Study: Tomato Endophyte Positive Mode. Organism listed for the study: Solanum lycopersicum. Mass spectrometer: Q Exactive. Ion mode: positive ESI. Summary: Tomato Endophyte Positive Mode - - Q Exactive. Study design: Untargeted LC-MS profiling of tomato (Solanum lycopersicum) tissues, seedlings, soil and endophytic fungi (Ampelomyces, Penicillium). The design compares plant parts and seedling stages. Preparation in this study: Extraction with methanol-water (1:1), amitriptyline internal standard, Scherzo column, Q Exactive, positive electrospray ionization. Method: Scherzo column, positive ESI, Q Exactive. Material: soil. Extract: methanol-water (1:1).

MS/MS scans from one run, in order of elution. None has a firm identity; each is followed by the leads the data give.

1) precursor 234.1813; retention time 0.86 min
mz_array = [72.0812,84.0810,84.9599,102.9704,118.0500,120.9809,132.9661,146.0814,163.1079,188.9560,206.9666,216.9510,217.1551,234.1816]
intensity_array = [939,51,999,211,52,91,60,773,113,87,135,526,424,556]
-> Likely formula C10H23N3O3 ([M+H]+, ion C10H24N3O3+).
Peak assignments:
  72.0812 C4H10N+ (C6H14N2O3 lost)
  84.0810 C5H10N+ (C5H14N2O3 lost)
  118.0500 C4H8NO3+ (C6H16N2 lost)
  146.0814 C6H12NO3+ (C4H12N2 lost)
  163.1079 C6H15N2O3+ (C4H9N lost)
  217.1551 C10H21N2O3+ (NH3 lost)
  234.1816 C10H24N3O3+ (precursor)
Structure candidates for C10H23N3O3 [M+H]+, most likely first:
  0.10 NCCCCNCCCNC(=O)C(O)CO (in silico)
  0.07 NCCCNCCCCNC(=O)C(O)CO (in silico)
  0.83 not listed

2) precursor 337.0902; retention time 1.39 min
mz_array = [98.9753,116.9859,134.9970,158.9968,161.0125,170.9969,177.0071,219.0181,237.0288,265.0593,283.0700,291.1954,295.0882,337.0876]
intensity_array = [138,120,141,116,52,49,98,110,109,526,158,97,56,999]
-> No annotation.

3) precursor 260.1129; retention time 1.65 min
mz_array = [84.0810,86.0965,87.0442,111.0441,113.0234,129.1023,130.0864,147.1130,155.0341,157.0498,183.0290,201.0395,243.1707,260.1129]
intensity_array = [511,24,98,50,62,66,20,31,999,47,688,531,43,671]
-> Tentative composition C11H18NO6+.
Peak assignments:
  84.0810 C5H10N+ (C6H8O6 lost)
  87.0442 C4H7O2+ (C7H11NO4 lost)
  111.0441 C6H7O2+ (C5H11NO4 lost)
  113.0234 C5H5O3+ (C6H13NO3 lost)
  155.0341 C7H7O4+ (C4H11NO2 lost)
  157.0498 C7H9O4+ (C4H9NO2 lost)
  183.0290 C8H7O5+ (C3H11NO lost)
  201.0395 C8H9O6+ (C3H9N lost)
  260.1129 C11H18NO6+ (precursor)

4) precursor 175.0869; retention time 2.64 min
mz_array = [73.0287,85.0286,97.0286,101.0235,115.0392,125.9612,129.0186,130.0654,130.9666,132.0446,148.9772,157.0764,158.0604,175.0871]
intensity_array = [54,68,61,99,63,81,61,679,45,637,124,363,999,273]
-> Likely formula C10H10N2O ([M+H]+, ion C10H11N2O+).
Peak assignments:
  130.0654 C9H8N+ (CH3NO lost)
  132.0446 C8H6NO+ (C2H5N lost)
  157.0764 C10H9N2+ (H2O lost)
  158.0604 C10H8NO+ (NH3 lost)
  175.0871 C10H11N2O+ (precursor)

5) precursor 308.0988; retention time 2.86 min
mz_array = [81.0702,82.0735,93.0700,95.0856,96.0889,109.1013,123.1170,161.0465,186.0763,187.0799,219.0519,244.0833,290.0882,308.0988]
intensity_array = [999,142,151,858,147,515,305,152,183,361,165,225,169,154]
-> Tentative composition C12H22NO4S2+.
Peak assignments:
  81.0702 C6H9+
  93.0700 C7H9+
  95.0856 C7H11+
  109.1013 C8H13+ (C4H9NO4S2 lost)
  123.1170 C9H15+ (C3H7NO4S2 lost)
  161.0465 C7H13S2+ (C5H9NO4 lost)
  186.0763 C8H12NO4+ (C4H10S2 lost)
  187.0799 C9H15O2S+ (C3H7NO2S lost)
  219.0519 C9H15O2S2+ (C3H7NO2 lost)
  244.0833 C11H18NOS2+ (CH2O2 + H2O lost)
  290.0882 C12H20NO3S2+ (H2O lost)
  308.0988 C12H22NO4S2+ (precursor)

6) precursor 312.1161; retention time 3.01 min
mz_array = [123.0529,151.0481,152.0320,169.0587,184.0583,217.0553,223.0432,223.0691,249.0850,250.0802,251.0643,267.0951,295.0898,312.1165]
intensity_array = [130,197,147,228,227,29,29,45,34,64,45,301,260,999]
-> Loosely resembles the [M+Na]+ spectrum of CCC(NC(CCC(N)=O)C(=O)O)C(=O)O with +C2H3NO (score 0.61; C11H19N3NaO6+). Candidate ion formulas, none certain: C11H19N3NaO6+ (score 0.57, explains 95%). If right, neutral C11H19N3O6, [M+Na]+. Under C11H19N3NaO6+: peaks explained: 295.0898 C11H16N2NaO6+, 267.0951 C10H16N2NaO5+, 251.0643 C9H12N2NaO5+, 250.0802 C9H13N3NaO4+, 249.0850 C10H14N2NaO4+, 223.0691 C8H12N2NaO4+, 184.0583 C6H11NNaO4+, 169.0587 C5H10N2NaO3+, 152.0320 C5H7NNaO3+, 151.0481 C5H8N2NaO2+, 123.0529 C4H8N2NaO+. Losses from the precursor: NH3 to 295.0898, CH3NO to 267.0951.

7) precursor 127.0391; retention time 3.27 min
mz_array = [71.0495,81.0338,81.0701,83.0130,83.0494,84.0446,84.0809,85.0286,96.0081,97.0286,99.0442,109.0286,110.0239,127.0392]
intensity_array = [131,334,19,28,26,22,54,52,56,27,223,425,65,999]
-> Losses from the precursor: H2O to 109.0286, CO to 99.0442, C2H2O to 85.0286, CH2O2 to 81.0338. By mass alone: 109.0286 C6H5O2+, 99.0442 C5H7O2+, 97.0286 C5H5O2+, 96.0081 C4H2NO2+, 85.0286 C4H5O2+, 83.0494 C5H7O+, 83.0130 C4H3O2+, 81.0338 C5H5O+, 71.0495 C4H7O+.

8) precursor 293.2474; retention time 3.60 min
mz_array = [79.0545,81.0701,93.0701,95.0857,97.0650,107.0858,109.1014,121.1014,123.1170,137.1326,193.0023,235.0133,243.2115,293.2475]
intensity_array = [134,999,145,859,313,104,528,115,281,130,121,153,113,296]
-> By mass alone: 137.1326 C10H17+, 123.1170 C9H15+, 121.1014 C9H13+, 109.1014 C8H13+, 107.0858 C8H11+, 97.0650 C6H9O+, 95.0857 C7H11+, 93.0701 C7H9+, 81.0701 C6H9+, 79.0545 C6H7+.
